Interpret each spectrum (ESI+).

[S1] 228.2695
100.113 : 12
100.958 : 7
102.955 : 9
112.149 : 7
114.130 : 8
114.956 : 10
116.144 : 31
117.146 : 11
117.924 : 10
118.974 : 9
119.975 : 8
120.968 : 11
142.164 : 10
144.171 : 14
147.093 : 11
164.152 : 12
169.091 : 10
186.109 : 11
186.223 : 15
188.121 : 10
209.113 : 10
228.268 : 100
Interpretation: Tentative composition C15H34N+. RT = 13.1 min

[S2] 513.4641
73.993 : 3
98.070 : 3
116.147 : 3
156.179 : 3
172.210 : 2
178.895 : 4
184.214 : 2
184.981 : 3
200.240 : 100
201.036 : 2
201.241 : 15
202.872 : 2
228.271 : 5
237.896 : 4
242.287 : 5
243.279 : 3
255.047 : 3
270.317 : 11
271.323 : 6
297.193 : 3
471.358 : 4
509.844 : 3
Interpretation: Formula candidates: C30H61N2O4+ 0.18. RT = 12.9 min

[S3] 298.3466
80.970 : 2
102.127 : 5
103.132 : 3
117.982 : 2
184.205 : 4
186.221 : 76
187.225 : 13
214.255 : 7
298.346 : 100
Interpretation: Formula candidates: C20H44N+ 0.50. Assuming C20H44N+: fragments: 214.255 C14H32N+, 186.221 C12H28N+, 184.205 C12H26N+, 102.127 C6H16N+. RT = 13.3 min

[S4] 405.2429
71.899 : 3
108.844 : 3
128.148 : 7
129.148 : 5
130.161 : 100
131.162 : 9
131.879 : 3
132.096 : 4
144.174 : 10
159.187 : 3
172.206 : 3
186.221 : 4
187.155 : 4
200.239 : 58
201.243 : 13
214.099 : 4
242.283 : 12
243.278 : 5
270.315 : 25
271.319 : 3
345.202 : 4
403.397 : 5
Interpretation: Fragments with one fitting formula: 144.174 C9H22N+, 130.161 C8H20N+. RT = 12.2 min

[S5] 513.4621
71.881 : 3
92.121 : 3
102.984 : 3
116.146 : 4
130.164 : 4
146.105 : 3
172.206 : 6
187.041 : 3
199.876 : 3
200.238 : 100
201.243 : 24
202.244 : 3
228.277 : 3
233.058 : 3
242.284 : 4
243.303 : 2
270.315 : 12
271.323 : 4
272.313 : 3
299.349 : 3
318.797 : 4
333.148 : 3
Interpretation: Fragments with one fitting formula: 172.206 C11H26N+. Formula candidates: C30H61N2O4+ 0.20. RT = 12.9 min

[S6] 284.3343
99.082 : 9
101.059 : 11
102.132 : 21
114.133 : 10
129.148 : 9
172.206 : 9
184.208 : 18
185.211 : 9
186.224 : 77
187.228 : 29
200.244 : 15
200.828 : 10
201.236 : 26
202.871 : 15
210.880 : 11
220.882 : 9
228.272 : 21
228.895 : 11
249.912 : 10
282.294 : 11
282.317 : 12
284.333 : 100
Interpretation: Mass differences fit C4H8 to 228.272. Fragments with one fitting formula: 172.206 C11H26N+. RT = 12.8 min

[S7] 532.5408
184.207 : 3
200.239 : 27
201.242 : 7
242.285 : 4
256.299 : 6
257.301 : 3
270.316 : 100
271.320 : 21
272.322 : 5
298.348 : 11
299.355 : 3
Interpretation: Formula candidates: C36H70NO+ 0.45. RT = 12.2 min

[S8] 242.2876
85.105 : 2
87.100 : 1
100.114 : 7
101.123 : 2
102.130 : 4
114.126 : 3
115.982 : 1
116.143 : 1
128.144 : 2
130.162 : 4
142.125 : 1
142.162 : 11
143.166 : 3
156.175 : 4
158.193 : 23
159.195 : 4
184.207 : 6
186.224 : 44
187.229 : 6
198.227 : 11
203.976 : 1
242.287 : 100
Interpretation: Mass differences fit C4H8 to 186.224. Fragments with one fitting formula: 156.175 C10H22N+, 102.130 C6H16N+, 100.114 C6H14N+. RT = 12.7 min

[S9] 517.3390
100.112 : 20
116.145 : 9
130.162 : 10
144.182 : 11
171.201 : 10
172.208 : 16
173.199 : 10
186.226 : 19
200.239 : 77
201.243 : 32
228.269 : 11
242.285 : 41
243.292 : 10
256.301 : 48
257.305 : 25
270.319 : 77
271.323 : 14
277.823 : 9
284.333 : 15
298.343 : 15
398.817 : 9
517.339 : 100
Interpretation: Fragments with one fitting formula: 172.208 C11H26N+, 116.145 C7H18N+, 100.112 C6H14N+. RT = 12.8 min

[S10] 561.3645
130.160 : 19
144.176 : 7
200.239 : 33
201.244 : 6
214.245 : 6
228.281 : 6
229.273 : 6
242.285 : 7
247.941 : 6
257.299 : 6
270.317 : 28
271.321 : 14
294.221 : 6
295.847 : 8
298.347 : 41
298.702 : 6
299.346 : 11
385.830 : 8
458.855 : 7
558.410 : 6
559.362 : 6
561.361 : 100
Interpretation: Fragments with one fitting formula: 144.176 C9H22N+, 130.160 C8H20N+. RT = 13.1 min

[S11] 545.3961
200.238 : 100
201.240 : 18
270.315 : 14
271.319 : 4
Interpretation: Formula candidates: C32H53N2O5+ 0.09. RT = 13.2 min

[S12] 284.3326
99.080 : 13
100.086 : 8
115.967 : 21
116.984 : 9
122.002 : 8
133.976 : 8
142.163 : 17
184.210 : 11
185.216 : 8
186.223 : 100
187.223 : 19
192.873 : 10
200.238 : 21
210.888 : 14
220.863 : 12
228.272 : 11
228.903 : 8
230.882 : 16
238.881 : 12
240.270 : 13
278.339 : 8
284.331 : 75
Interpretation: Tentative composition C19H42N+. RT = 12.3 min

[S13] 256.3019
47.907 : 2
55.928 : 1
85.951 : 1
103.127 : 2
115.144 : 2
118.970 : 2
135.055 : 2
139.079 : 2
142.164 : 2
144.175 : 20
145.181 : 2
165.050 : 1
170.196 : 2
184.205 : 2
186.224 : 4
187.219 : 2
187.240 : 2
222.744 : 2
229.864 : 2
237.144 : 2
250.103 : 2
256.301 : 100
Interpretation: Composition C17H38N+; not identified further. Likely class: Organonitrogen compounds. This scan alone may not settle the call. Confidence 0.96. RT = 13.0 min.
Fragment ions: 256.301 = C17H38N+ precursor; 186.224 = C12H28N+ (C5H10 lost); 184.205 = C12H26N+ (C5H12 lost); 144.175 = C9H22N+

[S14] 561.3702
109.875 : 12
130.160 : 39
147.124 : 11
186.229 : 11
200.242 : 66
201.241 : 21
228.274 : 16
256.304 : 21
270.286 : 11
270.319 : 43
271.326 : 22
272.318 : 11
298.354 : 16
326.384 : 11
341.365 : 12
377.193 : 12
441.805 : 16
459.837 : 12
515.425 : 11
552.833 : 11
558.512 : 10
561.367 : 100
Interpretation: Fragments with one fitting formula: 147.124 C5H15N4O+, 130.160 C8H20N+. RT = 12.5 min

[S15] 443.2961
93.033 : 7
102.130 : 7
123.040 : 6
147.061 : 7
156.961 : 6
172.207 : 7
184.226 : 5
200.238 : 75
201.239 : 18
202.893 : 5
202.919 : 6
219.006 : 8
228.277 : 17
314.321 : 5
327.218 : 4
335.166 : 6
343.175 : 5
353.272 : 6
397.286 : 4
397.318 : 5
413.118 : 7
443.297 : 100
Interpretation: Fragments with one fitting formula: 172.207 C11H26N+, 102.130 C6H16N+. RT = 12.3 min

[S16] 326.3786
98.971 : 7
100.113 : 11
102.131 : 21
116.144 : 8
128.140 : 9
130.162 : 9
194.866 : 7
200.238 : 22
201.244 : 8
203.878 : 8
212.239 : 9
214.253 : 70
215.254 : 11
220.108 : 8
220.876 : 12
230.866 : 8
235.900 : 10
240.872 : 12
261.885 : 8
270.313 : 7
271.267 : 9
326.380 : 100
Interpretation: Tentative composition C22H48N+. RT = 12.1 min

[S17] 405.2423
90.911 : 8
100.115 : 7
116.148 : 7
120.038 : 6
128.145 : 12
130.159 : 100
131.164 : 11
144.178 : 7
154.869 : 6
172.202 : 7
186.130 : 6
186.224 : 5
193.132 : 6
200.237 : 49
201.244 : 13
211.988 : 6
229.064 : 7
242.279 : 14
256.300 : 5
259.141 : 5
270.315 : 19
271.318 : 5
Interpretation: Fragments with one fitting formula: 130.159 C8H20N+, 128.145 C8H18N+. RT = 12.3 min

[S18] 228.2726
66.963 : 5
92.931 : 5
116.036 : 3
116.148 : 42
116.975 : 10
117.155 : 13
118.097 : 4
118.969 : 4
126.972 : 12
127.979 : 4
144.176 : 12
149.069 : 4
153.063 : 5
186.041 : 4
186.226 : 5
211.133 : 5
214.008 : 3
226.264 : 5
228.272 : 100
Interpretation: Mass differences fit C3H6 to 186.226. Fragments with one fitting formula: 144.176 C9H22N+. RT = 12.6 min

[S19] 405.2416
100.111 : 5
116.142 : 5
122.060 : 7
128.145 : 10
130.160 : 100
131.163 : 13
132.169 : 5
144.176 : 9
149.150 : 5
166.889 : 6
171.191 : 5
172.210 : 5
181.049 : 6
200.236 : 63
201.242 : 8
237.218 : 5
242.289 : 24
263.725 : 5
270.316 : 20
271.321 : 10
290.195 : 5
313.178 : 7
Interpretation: Fragments with one fitting formula: 144.176 C9H22N+, 130.160 C8H20N+, 128.145 C8H18N+. RT = 12.1 min

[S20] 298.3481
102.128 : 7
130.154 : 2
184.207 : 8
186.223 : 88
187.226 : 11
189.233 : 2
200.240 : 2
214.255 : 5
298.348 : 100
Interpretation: Tentative composition C20H44N+. This scan alone may not settle the call. Confidence 0.68. RT = 12.2 min.
Fragment ions: 298.348 = C20H44N+ precursor; 214.255 = C14H32N+ (C6H12 lost); 186.223 = C12H28N+; 184.207 = C12H26N+; 102.128 = C6H16N+

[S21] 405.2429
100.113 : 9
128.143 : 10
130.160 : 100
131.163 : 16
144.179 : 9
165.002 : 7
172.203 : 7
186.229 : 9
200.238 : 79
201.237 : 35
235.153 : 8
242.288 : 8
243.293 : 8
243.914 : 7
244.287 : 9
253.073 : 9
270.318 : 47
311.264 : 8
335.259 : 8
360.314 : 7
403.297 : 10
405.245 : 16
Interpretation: Fragments with one fitting formula: 130.160 C8H20N+, 128.143 C8H18N+, 100.113 C6H14N+. RT = 13.0 min

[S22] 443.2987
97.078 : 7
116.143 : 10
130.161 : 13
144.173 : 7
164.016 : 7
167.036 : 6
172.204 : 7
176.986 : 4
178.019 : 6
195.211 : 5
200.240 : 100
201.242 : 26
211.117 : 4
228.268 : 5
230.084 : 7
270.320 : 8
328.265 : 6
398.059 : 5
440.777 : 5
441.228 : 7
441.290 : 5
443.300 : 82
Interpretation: Fragments with one fitting formula: 130.161 C8H20N+, 116.143 C7H18N+. RT = 12.9 min

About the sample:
Instrument: maXis
Sample metadata: run type: blank
Title: Cave Bacteria Metabolic Profiling
